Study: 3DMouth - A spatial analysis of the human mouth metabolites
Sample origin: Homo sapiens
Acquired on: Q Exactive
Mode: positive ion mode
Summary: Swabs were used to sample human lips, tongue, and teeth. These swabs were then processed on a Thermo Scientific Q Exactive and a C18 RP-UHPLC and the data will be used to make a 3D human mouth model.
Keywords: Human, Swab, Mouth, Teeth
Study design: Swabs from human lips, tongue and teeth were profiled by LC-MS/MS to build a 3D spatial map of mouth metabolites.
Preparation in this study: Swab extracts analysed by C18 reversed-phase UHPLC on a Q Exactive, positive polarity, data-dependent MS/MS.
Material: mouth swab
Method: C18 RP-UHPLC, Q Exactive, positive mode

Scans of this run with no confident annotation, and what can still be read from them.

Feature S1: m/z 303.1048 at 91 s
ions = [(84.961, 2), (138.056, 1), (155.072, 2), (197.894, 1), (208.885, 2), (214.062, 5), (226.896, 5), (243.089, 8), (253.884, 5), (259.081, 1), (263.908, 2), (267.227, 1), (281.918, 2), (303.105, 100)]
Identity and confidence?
Best ion formula, uncertain: C11H20NaO8+. This scan alone may not settle the call.

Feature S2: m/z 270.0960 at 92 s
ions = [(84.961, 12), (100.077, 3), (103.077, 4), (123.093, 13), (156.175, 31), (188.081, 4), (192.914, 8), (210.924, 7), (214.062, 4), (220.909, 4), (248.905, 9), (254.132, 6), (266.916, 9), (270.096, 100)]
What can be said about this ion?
Small ions: 103.077 C5H11O2+, 100.077 C5H10NO+.

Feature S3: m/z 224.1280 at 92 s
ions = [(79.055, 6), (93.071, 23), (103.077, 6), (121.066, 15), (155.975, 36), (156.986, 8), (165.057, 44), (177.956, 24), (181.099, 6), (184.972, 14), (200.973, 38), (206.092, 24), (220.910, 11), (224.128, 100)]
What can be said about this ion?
Best ion formula, uncertain: C12H18NO3+. This scan alone may not settle the call. Much of the strong signal is not assigned to this ion.

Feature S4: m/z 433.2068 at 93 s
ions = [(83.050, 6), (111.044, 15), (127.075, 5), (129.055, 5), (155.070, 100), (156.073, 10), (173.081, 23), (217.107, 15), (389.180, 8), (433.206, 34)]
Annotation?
Tentatively 1,4,7,14,17,20-hexaoxacyclohexacosane-8,13,21,26-tetrone, O=C1CCCCC(=O)OCCOCCOC(=O)CCCCC(=O)OCCOCCO1 (C20H32O10, [M+H]+). Class: Carboxylic acids and derivatives.
Candidates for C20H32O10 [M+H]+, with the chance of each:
  1,4,7,14,17,20-hexaoxacyclohexacosane-8,13,21,26-tetrone, O=C1CCCCC(=O)OCCOCCOC(=O)CCCCC(=O)OCCOCCO1 0.67
  other 0.33
Peak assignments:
  83.050: C5H7O+
  111.044: C6H7O2+
  127.075: C7H11O2+
  129.055: C6H9O3+
  173.081: C8H13O4+
  217.107: C10H17O5+
  389.180: C18H29O9+ (loss of C2H4O)
  433.206: C20H33O10+ precursor

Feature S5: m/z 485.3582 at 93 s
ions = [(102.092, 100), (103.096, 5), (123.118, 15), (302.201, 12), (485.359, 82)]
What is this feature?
C26H49N2O6+; most likely C26H48N2O6 as [M+H]+. No structure assigned. This scan alone may not settle the call.
Candidates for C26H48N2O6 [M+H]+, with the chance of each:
  CC1(C)CC(OC(=O)CCC(=O)OC2CC(C)(C)N(CCO)C(C)(C)C2)CC(C)(C)N1CCO 0.40
  CC(O)N1C(C)(C)CC(OC(=O)CCC(=O)OC2CC(C)(C)N(C(C)O)C(C)(C)C2)CC1(C)C 0.15
  CCON1C(C)(C)CC(OC(=O)CCC(=O)OC2CC(C)(C)N(OCC)C(C)(C)C2)CC1(C)C 0.12
  CC1(C)CC(C(CC(=O)O)(C(=O)O)C2CC(C)(C)N(CCO)C(C)(C)C2)CC(C)(C)N1CCO 0.04
  other 0.29
Peak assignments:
  102.092: C5H12NO+
  485.359: C26H49N2O6+ precursor

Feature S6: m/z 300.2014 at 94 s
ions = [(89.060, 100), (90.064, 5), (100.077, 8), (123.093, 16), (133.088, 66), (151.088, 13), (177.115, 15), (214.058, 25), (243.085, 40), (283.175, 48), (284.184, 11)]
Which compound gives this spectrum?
Composition C12H30NO7+; not identified further. This scan alone may not settle the call.

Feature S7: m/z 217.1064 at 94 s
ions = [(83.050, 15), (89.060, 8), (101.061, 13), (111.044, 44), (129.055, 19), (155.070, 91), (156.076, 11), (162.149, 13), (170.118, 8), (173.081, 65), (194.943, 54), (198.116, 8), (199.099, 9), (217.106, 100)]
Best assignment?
Tentatively Lactone G (AA-DEG), O=C1CCCCC(=O)OCCOCCO1 (C10H16O5, [M+H]+). This scan alone may not settle the call.
Candidates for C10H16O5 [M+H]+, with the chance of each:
  Lactone G (AA-DEG), O=C1CCCCC(=O)OCCOCCO1 0.57
  other 0.43
Peak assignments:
  83.050: C5H7O+
  89.060: C4H9O2+
  101.061: C5H9O2+
  111.044: C6H7O2+
  129.055: C6H9O3+ (loss of C4H8O2)
  173.081: C8H13O4+ (loss of C2H4O)
  217.106: C10H17O5+ precursor

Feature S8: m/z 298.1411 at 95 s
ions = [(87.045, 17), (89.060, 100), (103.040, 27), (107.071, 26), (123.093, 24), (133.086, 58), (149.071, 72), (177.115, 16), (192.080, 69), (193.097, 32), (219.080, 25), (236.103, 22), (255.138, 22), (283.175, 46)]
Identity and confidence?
Small ions: 107.071 C4H11O3+, 89.060 C4H9O2+, 87.045 C4H7O2+. Commonly read as 89.060 (polyethylene glycol unit), though other structures fit.

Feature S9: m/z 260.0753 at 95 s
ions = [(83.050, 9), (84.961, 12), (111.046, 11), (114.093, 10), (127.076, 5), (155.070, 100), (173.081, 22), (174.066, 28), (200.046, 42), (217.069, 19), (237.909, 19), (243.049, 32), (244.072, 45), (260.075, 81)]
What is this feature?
C9H11N5NaO3+; most likely C9H11N5O3 as [M+Na]+. No structure assigned. This scan alone may not settle the call.
Peak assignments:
  83.050: C5H7O+
  174.066: C9H8N3O+ (loss of H3N2NaO2)
  217.069: C8H10N4NaO2+ (loss of HNCO)
  243.049: C9H8N4NaO3+ (loss of NH3)
  260.075: C9H11N5NaO3+ precursor

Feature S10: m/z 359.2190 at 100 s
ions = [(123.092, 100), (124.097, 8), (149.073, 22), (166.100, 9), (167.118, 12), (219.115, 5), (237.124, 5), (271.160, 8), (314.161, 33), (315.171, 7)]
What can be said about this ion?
Best ion formula, uncertain: C18H27N6O2+.
Peak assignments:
  123.092: C7H11N2+
  167.118: C9H15N2O+
  219.115: C12H15N2O2+
  314.161: C16H20N5O2+ (loss of C2H7N)

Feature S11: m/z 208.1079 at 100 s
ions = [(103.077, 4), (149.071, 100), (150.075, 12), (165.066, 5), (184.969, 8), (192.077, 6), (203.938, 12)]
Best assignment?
C10H14N3O2+; most likely C10H13N3O2 as [M+H]+. No structure assigned.
Peak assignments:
  103.077: C5H11O2+
  149.071: C8H9N2O+ (loss of C2H5NO)
  165.066: C8H9N2O2+ (loss of C2H5N)
  192.077: C9H10N3O2+ (loss of CH4)

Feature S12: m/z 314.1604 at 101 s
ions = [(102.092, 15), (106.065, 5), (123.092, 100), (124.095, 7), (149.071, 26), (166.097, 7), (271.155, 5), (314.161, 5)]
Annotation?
Candidate ion formulas, none certain: C16H20N5O2+ (86% of fragment height). If right, neutral C16H19N5O2, [M+H]+. Under C16H20N5O2+: fragments: 271.155 C15H19N4O+, 166.097 C8H12N3O+, 149.071 C8H9N2O+, 123.092 C7H11N2+, 106.065 C7H8N+, 102.092 C5H12NO+.

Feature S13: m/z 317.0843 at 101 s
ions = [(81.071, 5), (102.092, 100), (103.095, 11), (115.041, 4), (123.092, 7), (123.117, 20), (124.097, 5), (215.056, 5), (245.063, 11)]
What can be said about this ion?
Small ions: 123.092 C7H11N2+, 81.071 C6H9+.

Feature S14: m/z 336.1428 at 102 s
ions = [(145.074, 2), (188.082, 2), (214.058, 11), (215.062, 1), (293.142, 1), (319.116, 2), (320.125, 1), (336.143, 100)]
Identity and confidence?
C16H19N5NaO2+; most likely C16H19N5O2 as [M+Na]+. No structure assigned.
Peak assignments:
  188.082: C10H10N3O+
  214.058: C9H9N3NaO2+
  319.116: C16H16N4NaO2+ (loss of NH3)
  336.143: C16H19N5NaO2+ precursor

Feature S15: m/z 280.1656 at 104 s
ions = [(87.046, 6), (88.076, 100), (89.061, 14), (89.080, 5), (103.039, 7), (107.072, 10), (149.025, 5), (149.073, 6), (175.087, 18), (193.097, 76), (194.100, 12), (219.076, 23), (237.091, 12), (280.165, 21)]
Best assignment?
Best ion formula, uncertain: C14H22N3O3+.
Peak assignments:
  88.076: C4H10NO+
  103.039: C4H7O3+
  175.087: C10H11N2O+
  193.097: C10H13N2O2+ (loss of C4H9NO)
  280.165: C14H22N3O3+ precursor
